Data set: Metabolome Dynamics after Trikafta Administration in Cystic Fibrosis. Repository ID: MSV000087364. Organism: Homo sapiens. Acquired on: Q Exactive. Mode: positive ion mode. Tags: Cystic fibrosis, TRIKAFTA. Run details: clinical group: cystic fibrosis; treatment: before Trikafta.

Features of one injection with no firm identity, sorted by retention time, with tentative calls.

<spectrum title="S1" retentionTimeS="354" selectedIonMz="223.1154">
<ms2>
<peak Mz="223.1149" relInt="10000" label="precursor"/>
<peak Mz="163.0575" relInt="8291" label="C10H11S+ (loss of C3H8O)"/>
<peak Mz="177.0729" relInt="4956" label="C11H13S+ (loss of C2H6O)"/>
<peak Mz="172.1248" relInt="3599" label="C13H16+•"/>
<peak Mz="157.1010" relInt="2683" label="C12H13+ (loss of CH6OS)"/>
<peak Mz="176.0652" relInt="2410" label="C11H12S+•"/>
<peak Mz="162.0496" relInt="1871" label="C10H10S+•"/>
<peak Mz="99.0442" relInt="1622"/>
<peak Mz="73.0284" relInt="1324"/>
<peak Mz="205.1039" relInt="1272" label="C13H17S+ (loss of H2O)"/>
<peak Mz="58.0654" relInt="1252"/>
<peak Mz="119.0494" relInt="1072" label="C8H7O+ (loss of C5H12S)"/>
<peak Mz="89.0599" relInt="956"/>
<peak Mz="151.0583" relInt="903" label="C9H11S+ (loss of C4H8O)"/>
<peak Mz="136.0473" relInt="736"/>
<peak Mz="148.0339" relInt="653"/>
<peak Mz="147.9847" relInt="649"/>
<peak Mz="182.2227" relInt="642"/>
</ms2>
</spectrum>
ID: Ion C13H19OS+, likely [M+H]+ of C13H18OS; structure open. Likely class: Thiophenols. Estimated probability 0.89.

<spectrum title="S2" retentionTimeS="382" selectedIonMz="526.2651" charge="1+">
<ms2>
<peak Mz="463.2324" relInt="10000" label="C25H35O8+ (loss of CH5NO2)"/>
<peak Mz="287.2002" relInt="7349" label="C19H27O2+"/>
<peak Mz="191.1067" relInt="4736" label="C12H15O2+"/>
<peak Mz="205.1219" relInt="3862" label="C13H17O2+"/>
<peak Mz="141.0181" relInt="2629" label="C6H5O4+"/>
<peak Mz="341.3042" relInt="1870"/>
<peak Mz="217.1218" relInt="1851" label="C14H17O2+"/>
<peak Mz="245.1526" relInt="1698" label="C16H21O2+"/>
<peak Mz="149.0596" relInt="1315" label="C9H9O2+"/>
<peak Mz="95.0126" relInt="1202" label="C5H3O2+"/>
<peak Mz="163.0758" relInt="1199" label="C10H11O2+"/>
<peak Mz="88.0392" relInt="1106"/>
<peak Mz="57.0702" relInt="942" label="C4H9+"/>
<peak Mz="85.0283" relInt="930" label="C4H5O2+"/>
<peak Mz="165.0900" relInt="663"/>
<peak Mz="206.9894" relInt="659"/>
<peak Mz="188.8454" relInt="608"/>
<peak Mz="189.0918" relInt="598" label="C12H13O2+"/>
</ms2>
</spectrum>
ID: Ion C26H40NO10+, likely [M+NH4]+ of C26H36O10; structure open. Estimated probability 0.84.

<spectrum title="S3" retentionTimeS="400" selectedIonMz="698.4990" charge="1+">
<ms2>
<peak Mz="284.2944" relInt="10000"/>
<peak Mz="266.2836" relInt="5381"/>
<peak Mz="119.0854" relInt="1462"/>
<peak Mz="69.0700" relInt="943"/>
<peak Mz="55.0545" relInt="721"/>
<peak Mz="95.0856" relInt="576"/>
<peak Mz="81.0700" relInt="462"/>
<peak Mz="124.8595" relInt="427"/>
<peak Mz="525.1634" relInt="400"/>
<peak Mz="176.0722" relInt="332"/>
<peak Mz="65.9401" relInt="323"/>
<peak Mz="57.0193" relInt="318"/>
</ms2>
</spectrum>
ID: Candidate ion formulas, none certain: C42H68NO7+ (score 0.82, explains 77%). If right, neutral C42H67NO7, [M+H]+. If C42H68NO7+: assigned ions: 284.2944 C18H38NO+, 266.2836 C18H36N+, 119.0854 C9H11+, 95.0856 C7H11+, 81.0700 C6H9+, 69.0700 C5H9+, 55.0545 C4H7+.

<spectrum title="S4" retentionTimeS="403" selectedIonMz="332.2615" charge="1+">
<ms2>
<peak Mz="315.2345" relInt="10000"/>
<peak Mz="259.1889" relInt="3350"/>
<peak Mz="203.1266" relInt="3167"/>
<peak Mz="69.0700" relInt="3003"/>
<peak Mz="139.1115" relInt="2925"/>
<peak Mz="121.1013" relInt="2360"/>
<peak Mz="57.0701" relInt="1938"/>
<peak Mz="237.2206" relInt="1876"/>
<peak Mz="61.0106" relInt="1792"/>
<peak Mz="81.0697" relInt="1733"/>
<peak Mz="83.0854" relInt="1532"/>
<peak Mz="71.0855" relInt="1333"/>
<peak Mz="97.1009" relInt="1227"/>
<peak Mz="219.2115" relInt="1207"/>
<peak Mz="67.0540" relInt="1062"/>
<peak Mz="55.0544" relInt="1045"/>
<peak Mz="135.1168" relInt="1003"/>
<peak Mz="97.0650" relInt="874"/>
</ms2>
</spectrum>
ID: Mass differences fit NH3 to 315.2345. By mass alone: 121.1013 C9H13+, 97.1009 C7H13+, 97.0650 C6H9O+, 83.0854 C6H11+, 81.0697 C6H9+, 71.0855 C5H11+, 69.0700 C5H9+, 67.0540 C5H7+, 57.0701 C4H9+, 55.0544 C4H7+.
